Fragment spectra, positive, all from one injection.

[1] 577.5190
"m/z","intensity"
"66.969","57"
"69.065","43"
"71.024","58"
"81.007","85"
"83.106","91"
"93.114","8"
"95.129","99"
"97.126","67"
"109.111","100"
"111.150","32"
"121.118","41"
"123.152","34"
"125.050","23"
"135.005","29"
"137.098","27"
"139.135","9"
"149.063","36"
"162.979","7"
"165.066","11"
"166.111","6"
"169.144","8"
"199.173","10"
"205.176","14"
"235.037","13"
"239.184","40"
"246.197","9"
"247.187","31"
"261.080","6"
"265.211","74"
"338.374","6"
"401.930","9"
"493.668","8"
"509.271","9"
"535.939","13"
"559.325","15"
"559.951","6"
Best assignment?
Unknown. RT = 51.4 min

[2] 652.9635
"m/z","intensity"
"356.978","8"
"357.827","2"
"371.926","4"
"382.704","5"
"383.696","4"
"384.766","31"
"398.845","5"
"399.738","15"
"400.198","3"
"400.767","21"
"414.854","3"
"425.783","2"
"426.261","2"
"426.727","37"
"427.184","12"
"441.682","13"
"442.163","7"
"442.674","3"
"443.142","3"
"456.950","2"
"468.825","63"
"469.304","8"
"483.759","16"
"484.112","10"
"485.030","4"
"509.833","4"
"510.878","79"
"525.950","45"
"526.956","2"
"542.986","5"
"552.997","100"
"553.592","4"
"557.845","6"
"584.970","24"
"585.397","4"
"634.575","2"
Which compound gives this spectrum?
Reads as inorganic or metal-containing ion. RT = 51.8 min

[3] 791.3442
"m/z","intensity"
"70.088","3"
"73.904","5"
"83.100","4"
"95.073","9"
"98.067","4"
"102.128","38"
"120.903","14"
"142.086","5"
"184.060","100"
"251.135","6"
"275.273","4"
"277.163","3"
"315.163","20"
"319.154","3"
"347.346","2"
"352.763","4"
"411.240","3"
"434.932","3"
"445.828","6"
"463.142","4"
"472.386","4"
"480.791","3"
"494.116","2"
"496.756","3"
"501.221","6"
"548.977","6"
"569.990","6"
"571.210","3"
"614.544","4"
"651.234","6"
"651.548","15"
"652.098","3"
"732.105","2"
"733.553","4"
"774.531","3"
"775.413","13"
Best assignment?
Unknown. RT = 51.6 min

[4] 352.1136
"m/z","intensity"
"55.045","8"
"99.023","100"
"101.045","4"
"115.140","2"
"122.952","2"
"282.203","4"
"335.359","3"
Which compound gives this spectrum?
Ranked ion formulas (unconfirmed): C15H18N3O7+, score 0.08. RT = 51.7 min

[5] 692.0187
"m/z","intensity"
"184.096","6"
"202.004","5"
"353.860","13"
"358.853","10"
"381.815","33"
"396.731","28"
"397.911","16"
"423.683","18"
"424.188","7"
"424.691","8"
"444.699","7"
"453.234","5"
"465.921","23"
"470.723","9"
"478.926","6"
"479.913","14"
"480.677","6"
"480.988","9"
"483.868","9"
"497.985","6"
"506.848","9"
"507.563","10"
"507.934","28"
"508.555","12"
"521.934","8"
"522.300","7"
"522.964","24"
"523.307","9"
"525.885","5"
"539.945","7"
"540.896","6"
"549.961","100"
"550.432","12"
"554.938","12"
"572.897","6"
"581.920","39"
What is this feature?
Reads as inorganic or metal-containing ion. RT = 51.6 min

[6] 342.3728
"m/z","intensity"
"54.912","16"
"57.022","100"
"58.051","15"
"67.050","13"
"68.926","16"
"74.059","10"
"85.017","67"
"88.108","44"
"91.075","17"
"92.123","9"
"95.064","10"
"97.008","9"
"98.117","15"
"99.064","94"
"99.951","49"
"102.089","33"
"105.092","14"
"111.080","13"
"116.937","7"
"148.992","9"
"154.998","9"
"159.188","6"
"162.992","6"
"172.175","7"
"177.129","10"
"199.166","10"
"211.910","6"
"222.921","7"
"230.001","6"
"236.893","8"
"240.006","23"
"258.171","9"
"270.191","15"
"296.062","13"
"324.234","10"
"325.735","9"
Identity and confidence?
Not annotated. RT = 51.4 min

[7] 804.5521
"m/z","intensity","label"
"71.061","4",""
"85.965","14",""
"137.142","4",""
"142.079","3",""
"147.062","8",""
"154.947","3",""
"157.014","3",""
"183.076","3",""
"183.985","44",""
"213.094","3",""
"242.957","4",""
"284.972","4",""
"286.298","5",""
"308.199","3",""
"311.330","3",""
"313.390","5",""
"326.300","3",""
"339.332","5",""
"359.392","3",""
"450.331","4",""
"501.200","3",""
"507.534","4",""
"551.213","9",""
"558.165","4",""
"599.547","21",""
"607.359","13","C31H55NNaO7P+•"
"621.533","100",""
"621.909","7",""
"636.283","3",""
"647.518","4",""
"654.686","3",""
"738.184","4",""
"744.518","3",""
"745.477","35","C41H71NaO8P+ (C3H9N lost)"
"750.509","3",""
"772.524","4",""
What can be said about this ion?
Tentative composition C44H80NNaO8P+. RT = 51.5 min

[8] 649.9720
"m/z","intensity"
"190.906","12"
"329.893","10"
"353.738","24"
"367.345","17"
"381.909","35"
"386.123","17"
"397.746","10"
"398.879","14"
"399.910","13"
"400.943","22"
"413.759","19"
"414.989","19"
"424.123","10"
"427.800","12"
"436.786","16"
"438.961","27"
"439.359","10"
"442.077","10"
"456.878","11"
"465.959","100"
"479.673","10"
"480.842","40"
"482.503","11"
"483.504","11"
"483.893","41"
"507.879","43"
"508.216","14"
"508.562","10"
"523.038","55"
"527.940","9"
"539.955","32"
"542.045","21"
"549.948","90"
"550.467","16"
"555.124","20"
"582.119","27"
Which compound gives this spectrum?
Reads as inorganic or metal-containing ion. RT = 51.6 min

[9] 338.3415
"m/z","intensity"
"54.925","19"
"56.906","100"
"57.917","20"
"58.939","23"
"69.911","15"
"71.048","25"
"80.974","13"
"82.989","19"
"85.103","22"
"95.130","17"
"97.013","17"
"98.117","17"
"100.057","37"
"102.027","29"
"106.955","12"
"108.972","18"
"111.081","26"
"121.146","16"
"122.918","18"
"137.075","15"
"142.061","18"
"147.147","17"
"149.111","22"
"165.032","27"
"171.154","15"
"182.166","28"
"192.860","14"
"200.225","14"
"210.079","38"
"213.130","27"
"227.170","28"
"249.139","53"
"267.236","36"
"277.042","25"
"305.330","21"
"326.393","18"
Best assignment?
Unassigned. RT = 51.5 min

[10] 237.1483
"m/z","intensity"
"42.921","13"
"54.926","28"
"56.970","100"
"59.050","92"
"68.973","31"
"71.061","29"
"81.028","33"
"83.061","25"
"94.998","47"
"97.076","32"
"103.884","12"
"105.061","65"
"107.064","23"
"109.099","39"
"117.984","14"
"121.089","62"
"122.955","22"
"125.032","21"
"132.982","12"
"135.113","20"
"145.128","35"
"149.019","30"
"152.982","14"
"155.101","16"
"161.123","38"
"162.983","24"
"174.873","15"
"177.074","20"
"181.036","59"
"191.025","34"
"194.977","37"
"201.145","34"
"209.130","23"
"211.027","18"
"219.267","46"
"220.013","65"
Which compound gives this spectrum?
No annotation. RT = 51.5 min

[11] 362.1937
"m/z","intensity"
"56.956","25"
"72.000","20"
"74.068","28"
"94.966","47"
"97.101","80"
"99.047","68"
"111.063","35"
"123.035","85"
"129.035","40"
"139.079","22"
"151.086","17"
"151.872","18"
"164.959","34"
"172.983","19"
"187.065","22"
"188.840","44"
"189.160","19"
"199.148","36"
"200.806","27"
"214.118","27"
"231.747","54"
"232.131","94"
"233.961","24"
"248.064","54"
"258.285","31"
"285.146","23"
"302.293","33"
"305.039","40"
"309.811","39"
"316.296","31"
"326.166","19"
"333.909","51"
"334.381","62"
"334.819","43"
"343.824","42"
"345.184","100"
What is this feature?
Tentative composition C18H29NNaO5+. Another ion of the same compound would help confirm this. RT = 51.6 min

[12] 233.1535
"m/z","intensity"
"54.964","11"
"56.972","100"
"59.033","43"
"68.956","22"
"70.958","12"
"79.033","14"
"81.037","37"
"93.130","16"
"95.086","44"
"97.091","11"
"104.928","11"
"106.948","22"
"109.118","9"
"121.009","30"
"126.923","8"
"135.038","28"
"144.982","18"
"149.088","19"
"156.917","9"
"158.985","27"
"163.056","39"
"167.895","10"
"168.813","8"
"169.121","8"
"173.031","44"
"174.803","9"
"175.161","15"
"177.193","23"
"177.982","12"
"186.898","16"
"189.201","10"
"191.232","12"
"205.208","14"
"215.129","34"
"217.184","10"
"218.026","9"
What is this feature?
Tentative composition C15H21O2+. Much of the strong signal is not assigned to this ion. RT = 51.5 min

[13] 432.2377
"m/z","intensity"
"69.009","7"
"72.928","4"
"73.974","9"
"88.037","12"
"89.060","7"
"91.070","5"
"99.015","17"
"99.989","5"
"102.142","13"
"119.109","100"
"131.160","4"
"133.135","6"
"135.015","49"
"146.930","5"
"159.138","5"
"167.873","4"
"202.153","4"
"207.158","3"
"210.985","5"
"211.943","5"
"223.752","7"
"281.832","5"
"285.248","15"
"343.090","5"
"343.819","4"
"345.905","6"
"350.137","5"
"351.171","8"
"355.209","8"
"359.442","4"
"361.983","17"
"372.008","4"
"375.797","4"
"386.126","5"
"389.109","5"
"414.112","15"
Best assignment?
No confident match or formula. RT = 51.4 min

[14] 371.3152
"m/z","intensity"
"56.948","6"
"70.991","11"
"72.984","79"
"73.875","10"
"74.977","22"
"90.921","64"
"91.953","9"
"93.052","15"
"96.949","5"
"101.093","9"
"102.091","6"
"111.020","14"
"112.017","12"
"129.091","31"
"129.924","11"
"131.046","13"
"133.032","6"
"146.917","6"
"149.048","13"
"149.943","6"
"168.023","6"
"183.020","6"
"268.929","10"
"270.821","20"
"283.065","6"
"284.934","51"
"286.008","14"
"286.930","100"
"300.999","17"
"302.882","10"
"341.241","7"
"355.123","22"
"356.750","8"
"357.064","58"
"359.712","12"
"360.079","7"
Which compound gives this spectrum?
No confident match or formula. RT = 51.4 min

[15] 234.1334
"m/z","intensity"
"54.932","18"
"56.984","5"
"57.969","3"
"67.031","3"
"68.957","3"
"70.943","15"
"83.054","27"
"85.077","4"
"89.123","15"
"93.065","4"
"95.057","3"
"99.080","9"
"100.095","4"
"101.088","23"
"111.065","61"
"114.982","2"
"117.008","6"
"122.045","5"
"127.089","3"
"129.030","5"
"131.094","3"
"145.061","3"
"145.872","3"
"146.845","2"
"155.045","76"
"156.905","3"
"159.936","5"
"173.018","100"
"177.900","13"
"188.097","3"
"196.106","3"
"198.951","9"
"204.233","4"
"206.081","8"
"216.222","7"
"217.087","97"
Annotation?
No confident match or formula. RT = 51.5 min

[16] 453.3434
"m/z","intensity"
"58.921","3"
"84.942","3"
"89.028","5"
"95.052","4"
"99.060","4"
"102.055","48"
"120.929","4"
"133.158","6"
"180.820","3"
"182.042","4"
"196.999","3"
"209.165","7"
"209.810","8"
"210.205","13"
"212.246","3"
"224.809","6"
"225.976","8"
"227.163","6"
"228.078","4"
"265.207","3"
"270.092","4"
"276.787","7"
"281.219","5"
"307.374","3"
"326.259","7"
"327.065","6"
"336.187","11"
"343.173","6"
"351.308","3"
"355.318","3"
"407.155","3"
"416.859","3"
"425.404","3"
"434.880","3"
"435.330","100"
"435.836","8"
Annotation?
Ranked ion formulas (unconfirmed): C24H45N4O4+, score 0.63. Top candidate: [M+H]+ of C24H44N4O4. Assuming C24H45N4O4+: fragment formulas: 435.330 C24H43N4O3+, 326.259 C21H32N3+, 227.163 C13H23O3+, 209.165 C12H21N2O+, 102.055 C4H8NO2+. RT = 51.4 min

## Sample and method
Sample origin: Homo sapiens
Acquired on: Orbitrap Eclipse
Preparation in this study: NIST SRM 1950 plasma lipid extract, capillary nanoLC, nanoelectrospray, Orbitrap Eclipse; data-dependent MS/MS acquired in Orbitrap or linear ion trap.
Material: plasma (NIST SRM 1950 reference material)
Method: MS/MS in quadrupole linear ion trap
Dataset: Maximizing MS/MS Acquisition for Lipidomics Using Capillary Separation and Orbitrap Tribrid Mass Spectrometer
